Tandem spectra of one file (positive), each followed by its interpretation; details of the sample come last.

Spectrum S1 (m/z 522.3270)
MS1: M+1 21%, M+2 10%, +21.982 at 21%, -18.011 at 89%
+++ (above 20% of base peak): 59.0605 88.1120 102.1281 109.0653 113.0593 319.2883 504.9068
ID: Fragments with one fitting formula: 113.0593 C6H9O2+, 88.1120 C5H14N+, 59.0605 C2H7N2+. Retention time: 1018 s. CE 30.

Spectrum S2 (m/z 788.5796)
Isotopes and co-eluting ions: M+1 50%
+++ (above 20% of base peak): 184.0731 [C5H15NO4P+]
++ (5-20%): 185.0766 617.5518
+ (below 5%): 86.0965 [C5H12N+]
ID: Best ion formula, uncertain: C43H83NO9P+. Retention time: 983 s. CE 30.

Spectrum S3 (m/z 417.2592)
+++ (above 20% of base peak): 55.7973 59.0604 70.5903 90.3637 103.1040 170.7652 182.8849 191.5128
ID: Best ion formula, uncertain: C20H37N2O7+. Another ion of the same compound would help confirm this. Some main peaks are unassigned, so the spectrum may be mixed. The spectrum may be mixed. Retention time: 924 s. CE 30.

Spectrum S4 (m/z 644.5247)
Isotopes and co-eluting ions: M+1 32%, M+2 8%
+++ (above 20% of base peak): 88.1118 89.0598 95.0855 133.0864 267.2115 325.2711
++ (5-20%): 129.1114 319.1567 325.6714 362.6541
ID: The ion is C40H70NO5+. Retention time: 826 s. CE 30.

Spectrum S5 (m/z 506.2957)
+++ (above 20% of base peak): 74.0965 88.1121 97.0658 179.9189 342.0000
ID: Fragments with one fitting formula: 88.1121 C5H14N+, 74.0965 C4H12N+. Candidate ion formulas, none certain: C24H44NO10+ 0.40. The spectrum may be mixed. Retention time: 924 s. CE 30.

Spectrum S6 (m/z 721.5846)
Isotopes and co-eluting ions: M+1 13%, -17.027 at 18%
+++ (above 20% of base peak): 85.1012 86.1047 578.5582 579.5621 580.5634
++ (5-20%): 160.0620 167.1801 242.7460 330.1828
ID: The ion is C39H82N2O7P+. Another ion of the same compound would help confirm this. Retention time: 984 s. CE 30.

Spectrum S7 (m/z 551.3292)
+++ (above 20% of base peak): 383.1406 [C22H24O4P+ (loss of C12H24)] 439.2032 [C26H32O4P+ (loss of C8H16)] 495.2655 [C30H40O4P+ (loss of C4H8)]
++ (5-20%): 327.0776 [C18H16O4P+] 496.2694 551.3284 [C34H48O4P+ precursor]
ID: Likely formula C34H47O4P ([M+H]+, ion C34H48O4P+). The spectrum may be mixed. Retention time: 855 s. CE 30.
Ranked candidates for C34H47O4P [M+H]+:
0.28 bis(2,4-ditert-butylphenyl) phenyl phosphate, CC(C)(C)c1ccc(OP(=O)(Oc2ccccc2)Oc2ccc(C(C)(C)C)cc2C(C)(C)C)c(C(C)(C)C)c1
0.03 CC(C)(C)c1ccc(OP(=O)(Oc2ccc(C(C)(C)C)cc2)Oc2ccc(C(C)(C)C)cc2C(C)(C)C)cc1 (in silico)
0.69 not listed

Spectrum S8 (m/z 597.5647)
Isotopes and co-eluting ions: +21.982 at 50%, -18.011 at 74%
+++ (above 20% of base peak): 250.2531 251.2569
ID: Tentatively the lipid Cer 37:1;O3 (C37H73NO4, [M+H]+). What was isolated is the M+1 isotope of that ion. Retention time: 950 s. CE 30.

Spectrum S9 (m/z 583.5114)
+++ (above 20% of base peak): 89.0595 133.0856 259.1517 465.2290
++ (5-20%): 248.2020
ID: Fragments with one fitting formula: 133.0856 C6H13O3+, 89.0595 C4H9O2+. The spectrum may be mixed. Retention time: 1015 s. CE 30.

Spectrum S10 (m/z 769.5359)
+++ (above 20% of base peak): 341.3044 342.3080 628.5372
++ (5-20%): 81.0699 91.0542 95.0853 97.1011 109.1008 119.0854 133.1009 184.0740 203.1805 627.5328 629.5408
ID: Fragments with one fitting formula: 133.1009 C10H13+, 119.0854 C9H11+, 109.1008 C8H13+, 97.1011 C7H13+, 95.0853 C7H11+, 91.0542 C7H7+, 81.0699 C6H9+. Retention time: 854 s. CE 30.

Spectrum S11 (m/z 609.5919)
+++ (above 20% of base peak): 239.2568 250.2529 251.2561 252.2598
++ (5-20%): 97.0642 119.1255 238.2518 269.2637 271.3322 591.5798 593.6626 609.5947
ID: Mass differences fit H2O to 591.5798. Fragments with one fitting formula: 97.0642 C6H9O+. Retention time: 1035 s. CE 30.

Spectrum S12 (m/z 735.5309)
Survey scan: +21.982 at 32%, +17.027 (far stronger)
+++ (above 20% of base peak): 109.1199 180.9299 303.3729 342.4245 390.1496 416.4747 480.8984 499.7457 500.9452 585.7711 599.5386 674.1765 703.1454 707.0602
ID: Best ion formula, uncertain: C43H76O7P+. Another ion of the same compound would help confirm this. Some main peaks are unassigned, so the spectrum may be mixed. Retention time: 862 s. CE 30.

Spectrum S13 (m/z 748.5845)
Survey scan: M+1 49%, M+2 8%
+++ (above 20% of base peak): 184.0731 [C5H15NO4P+]
ID: Likely formula C41H82NO8P ([M+H]+, ion C41H83NO8P+). Likely class: Glycerophospholipids. Retention time: 841 s. CE 30.

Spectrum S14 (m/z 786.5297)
+++ (above 20% of base peak): 184.0732 [C5H15NO4P+]
++ (5-20%): 124.0866
ID: Best ion formula, uncertain: C42H77NO10P+. Likely class: Glycerophospholipids. Retention time: 858 s. CE 30.

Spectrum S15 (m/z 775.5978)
+++ (above 20% of base peak): 184.0732 [C5H15NO4P+]
ID: Best ion formula, uncertain: C42H84N2O8P+. Another ion of the same compound would help confirm this. The spectrum may be mixed. Retention time: 853 s. CE 30.

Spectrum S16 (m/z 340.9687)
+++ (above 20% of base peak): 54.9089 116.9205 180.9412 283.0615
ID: Reads as inorganic or metal-containing ion. Retention time: 856 s. CE 30.

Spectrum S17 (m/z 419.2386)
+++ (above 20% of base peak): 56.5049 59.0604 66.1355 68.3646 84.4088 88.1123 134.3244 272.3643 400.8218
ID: Best ion formula, uncertain: C19H35N2O8+. Another ion of the same compound would help confirm this. Some main peaks are unassigned, so the spectrum may be mixed. The spectrum may be mixed. Retention time: 961 s. CE 30.

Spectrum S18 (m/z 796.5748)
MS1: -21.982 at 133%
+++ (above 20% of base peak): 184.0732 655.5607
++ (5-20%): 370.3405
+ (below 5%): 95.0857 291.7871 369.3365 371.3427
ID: Best ion formula, uncertain: C45H81NO8P+. What was isolated is the M+2 isotope of that ion. Retention time: 898 s. CE 30.

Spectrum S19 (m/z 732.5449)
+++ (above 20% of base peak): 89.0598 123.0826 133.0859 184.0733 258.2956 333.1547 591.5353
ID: Best ion formula, uncertain: C40H77NO8P+. What was isolated is the M+2 isotope of that ion. Retention time: 855 s. CE 30.

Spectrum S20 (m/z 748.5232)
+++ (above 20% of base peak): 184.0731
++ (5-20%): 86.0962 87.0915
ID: Fragments with one fitting formula: 87.0915 C4H11N2+, 86.0962 C5H12N+. Retention time: 854 s. CE 30.

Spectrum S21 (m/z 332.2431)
+++ (above 20% of base peak): 60.0807 [C3H10N+] 88.1119 [C5H14N+] 110.8532 169.0863 [C9H13O3+ (loss of C8H21NO2)] 329.7640
ID: Best ion formula, uncertain: C17H34NO5+. The spectrum may be mixed. Retention time: 988 s. CE 30.

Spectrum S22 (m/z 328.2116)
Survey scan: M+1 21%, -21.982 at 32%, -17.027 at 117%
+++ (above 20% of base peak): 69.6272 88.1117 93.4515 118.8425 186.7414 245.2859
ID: Best ion formula, uncertain: C17H30NO5+. Another ion of the same compound would help confirm this. Some main peaks are unassigned, so the spectrum may be mixed. Retention time: 957 s. CE 30.

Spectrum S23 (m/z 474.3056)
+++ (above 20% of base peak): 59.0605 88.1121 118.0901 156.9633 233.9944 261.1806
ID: Fragments with one fitting formula: 88.1121 C5H14N+, 59.0605 C2H7N2+. The spectrum may be mixed. Retention time: 970 s. CE 30.

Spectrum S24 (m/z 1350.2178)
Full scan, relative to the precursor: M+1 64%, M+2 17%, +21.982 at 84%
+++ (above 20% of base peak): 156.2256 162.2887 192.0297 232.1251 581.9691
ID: Best ion formula, uncertain: C84H162N2NaO8+. Another ion of the same compound would help confirm this. Some main peaks are unassigned, so the spectrum may be mixed. Retention time: 1035 s. CE 30.

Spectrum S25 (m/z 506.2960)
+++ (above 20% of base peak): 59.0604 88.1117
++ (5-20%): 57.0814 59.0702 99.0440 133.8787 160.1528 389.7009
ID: Fragments with one fitting formula: 99.0440 C5H7O2+, 88.1117 C5H14N+, 59.0604 C2H7N2+. The spectrum may be mixed. Retention time: 877 s. CE 30.

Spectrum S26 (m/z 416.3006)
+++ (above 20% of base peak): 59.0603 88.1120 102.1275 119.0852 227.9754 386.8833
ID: Fragments with one fitting formula: 119.0852 C9H11+, 102.1275 C6H16N+, 88.1120 C5H14N+, 59.0603 C2H7N2+. The spectrum may be mixed. Retention time: 866 s. CE 30.

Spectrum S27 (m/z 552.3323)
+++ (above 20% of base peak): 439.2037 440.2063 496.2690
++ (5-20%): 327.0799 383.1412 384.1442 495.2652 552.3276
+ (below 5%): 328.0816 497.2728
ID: Mass differences fit C4H8 to 496.2690. Candidate ion formulas, none certain: C33H46NO6+ 0.51. Under C33H46NO6+: main product ions: 496.2690 C29H38NO6+, 440.2063 C25H30NO6+, 384.1442 C21H22NO6+, 328.0816 C17H14NO6+. Retention time: 858 s. CE 30.

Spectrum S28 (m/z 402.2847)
+++ (above 20% of base peak): 59.0602 88.1119 [C5H14N+] 102.1275 [C6H16N+] 123.0802 [C8H11O+] 140.8290 147.1662 342.8823 367.0738
ID: The ion is C21H40NO6+. A better scan would help confirm this. The spectrum may be mixed. Retention time: 1000 s. CE 30.

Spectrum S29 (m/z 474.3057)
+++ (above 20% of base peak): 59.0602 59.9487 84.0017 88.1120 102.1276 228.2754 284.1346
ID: Fragments with one fitting formula: 102.1276 C6H16N+, 88.1120 C5H14N+, 59.0602 C2H7N2+. The spectrum may be mixed. Retention time: 839 s. CE 30.

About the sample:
Organism: Caenorhabditis elegans
Instrument: Thermo Orbitrap ID-X Tribrid
Medium: NGM plates with OP50, 51 mM NaCl
Time: day 1 adult
Genotype: osm-8(dr170) mutant
Method: positive mode lipidomics, C18
Material: whole worms (day 1 adults)
Sample metadata: sample source: C.Elegans tissue
Title: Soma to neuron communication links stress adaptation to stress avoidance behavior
